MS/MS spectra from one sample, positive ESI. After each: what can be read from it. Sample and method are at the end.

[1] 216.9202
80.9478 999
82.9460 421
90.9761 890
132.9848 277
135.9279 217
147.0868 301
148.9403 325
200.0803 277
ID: Likely inorganic or metal-containing ion. Confidence 0.80. RT 586 s.

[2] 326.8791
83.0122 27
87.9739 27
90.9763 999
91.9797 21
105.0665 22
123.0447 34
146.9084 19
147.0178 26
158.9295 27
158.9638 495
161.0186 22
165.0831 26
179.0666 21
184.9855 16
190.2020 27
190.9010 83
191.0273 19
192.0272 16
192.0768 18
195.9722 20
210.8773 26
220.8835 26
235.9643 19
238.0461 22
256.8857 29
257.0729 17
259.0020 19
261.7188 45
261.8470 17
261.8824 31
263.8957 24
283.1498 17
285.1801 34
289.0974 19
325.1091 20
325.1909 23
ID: Probably not a sample metabolite as such: salt cluster ion, C2H4O4Cl2F3Na3K+. This scan alone may not settle the call. Confidence 0.90. RT 590 s.

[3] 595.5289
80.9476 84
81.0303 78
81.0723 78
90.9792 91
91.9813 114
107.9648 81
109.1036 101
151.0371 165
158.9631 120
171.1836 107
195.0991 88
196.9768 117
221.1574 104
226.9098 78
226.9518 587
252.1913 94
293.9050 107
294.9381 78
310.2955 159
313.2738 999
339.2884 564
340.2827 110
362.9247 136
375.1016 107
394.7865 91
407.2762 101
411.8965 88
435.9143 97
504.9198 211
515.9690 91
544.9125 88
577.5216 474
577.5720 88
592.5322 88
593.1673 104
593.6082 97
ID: Best ion formula, uncertain: C37H71O5+. RT 593 s.

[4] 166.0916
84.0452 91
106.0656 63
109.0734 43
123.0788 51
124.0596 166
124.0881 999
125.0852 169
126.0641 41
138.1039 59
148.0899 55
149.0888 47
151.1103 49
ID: Not annotated. RT 594 s.

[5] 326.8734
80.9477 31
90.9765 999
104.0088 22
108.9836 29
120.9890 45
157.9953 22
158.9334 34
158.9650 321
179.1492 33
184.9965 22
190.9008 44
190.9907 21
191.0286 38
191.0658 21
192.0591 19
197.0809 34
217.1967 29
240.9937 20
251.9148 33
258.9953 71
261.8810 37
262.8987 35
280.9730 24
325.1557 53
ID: Likely inorganic or metal-containing ion. This scan alone may not settle the call. Confidence 0.73. RT 596 s.

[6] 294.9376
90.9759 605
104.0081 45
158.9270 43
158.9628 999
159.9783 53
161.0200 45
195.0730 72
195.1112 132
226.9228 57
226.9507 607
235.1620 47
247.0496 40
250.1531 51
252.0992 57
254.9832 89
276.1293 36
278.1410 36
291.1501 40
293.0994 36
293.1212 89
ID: Probably not a sample metabolite as such: salt cluster ion, C4H4O8Na5+. This scan alone may not settle the call. Confidence 0.94. RT 596 s.

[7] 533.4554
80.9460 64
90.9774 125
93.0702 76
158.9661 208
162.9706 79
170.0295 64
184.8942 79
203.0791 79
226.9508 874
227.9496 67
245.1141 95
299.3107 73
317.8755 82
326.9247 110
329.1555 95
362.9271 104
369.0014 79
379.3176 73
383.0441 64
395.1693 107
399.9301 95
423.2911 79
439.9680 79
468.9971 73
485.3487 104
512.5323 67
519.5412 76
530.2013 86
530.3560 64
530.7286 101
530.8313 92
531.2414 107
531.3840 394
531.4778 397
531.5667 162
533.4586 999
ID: Best ion formula, uncertain: C32H62NaO4+. Another ion of the same compound would help confirm this. Some main peaks are unassigned, so the spectrum may be mixed. RT 597 s.

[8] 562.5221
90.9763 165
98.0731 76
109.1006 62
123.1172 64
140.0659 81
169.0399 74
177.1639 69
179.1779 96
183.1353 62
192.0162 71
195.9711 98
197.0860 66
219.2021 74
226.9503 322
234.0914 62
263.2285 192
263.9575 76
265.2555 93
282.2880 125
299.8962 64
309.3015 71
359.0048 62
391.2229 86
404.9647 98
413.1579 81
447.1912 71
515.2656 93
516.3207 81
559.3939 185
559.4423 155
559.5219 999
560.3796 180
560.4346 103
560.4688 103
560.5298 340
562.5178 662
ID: Best ion formula, uncertain: C36H68NO3+. This scan alone may not settle the call. Some main peaks are unassigned, so the spectrum may be mixed. RT 600 s.

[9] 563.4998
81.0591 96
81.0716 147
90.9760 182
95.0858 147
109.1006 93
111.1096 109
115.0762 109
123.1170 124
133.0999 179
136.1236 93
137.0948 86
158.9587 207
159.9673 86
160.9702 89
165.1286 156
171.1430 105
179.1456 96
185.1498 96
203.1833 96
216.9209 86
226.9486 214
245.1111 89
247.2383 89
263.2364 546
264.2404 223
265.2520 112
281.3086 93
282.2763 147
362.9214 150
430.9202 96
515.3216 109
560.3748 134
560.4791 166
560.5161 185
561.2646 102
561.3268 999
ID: Ion formula C36H67O4+; adduct and structure open. This scan alone may not settle the call. Some main peaks are unassigned, so the spectrum may be mixed. RT 602 s.

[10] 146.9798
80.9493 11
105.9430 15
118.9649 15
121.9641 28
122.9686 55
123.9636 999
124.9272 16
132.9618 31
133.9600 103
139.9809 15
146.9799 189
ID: Likely inorganic or metal-containing ion. Confidence 0.80. RT 604 s.

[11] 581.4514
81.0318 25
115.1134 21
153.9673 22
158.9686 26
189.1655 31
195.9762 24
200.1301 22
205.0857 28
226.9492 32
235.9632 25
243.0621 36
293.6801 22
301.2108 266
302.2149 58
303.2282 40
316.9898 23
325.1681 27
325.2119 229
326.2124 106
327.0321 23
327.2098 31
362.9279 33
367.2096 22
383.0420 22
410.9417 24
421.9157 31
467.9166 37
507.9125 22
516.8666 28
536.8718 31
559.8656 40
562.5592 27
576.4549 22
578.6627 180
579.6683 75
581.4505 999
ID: Best ion formula, uncertain: C36H62NaO4+. This scan alone may not settle the call. RT 608 s.

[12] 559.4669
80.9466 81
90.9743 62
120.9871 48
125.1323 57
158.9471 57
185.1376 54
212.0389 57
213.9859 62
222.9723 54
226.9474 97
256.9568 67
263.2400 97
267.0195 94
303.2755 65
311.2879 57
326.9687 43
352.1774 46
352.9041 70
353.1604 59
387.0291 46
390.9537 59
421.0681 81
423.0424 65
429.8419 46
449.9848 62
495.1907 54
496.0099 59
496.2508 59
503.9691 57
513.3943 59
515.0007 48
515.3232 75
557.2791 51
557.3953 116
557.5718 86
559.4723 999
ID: Best ion formula, uncertain: C34H64NaO4+. Another ion of the same compound would help confirm this. RT 608 s.

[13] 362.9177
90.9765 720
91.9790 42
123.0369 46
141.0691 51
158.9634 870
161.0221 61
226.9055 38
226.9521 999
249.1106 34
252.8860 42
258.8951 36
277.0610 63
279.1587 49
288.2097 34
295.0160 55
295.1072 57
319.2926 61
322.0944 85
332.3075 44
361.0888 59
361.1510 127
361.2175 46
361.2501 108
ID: Likely inorganic or metal-containing ion. Confidence 0.80. RT 609 s.

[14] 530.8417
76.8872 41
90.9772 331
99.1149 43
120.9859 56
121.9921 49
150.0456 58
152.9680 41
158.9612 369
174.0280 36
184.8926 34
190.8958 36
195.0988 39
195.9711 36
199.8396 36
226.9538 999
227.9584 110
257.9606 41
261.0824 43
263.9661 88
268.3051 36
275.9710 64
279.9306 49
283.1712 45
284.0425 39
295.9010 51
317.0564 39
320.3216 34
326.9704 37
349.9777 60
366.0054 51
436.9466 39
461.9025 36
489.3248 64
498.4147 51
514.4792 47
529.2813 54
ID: Likely inorganic or metal-containing ion. Confidence 0.80. RT 609 s.

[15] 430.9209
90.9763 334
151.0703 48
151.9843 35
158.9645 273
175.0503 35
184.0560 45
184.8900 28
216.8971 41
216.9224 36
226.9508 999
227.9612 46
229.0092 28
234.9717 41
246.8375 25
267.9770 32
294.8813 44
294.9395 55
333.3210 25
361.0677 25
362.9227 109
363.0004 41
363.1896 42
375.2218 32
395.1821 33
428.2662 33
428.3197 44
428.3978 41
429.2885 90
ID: Likely inorganic or metal-containing ion. Confidence 0.80. RT 610 s.

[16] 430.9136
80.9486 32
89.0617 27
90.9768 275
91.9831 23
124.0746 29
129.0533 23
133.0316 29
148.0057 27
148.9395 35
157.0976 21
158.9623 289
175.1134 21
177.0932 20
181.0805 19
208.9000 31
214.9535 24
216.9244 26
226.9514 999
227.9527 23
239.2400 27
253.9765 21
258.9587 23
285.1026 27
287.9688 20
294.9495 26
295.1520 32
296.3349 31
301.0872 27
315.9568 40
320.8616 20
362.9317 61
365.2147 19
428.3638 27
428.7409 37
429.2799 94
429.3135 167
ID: Likely inorganic or metal-containing ion. Confidence 0.80. RT 610 s.

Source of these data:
Organism or sample type: Homo sapiens
Instrument: impact
Time: day 6
Material: feces
Clinical group: healthy
Extract: ethanol-water (9:1)
Method: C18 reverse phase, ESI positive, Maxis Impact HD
Data set: Malawi Legume Study
MassIVE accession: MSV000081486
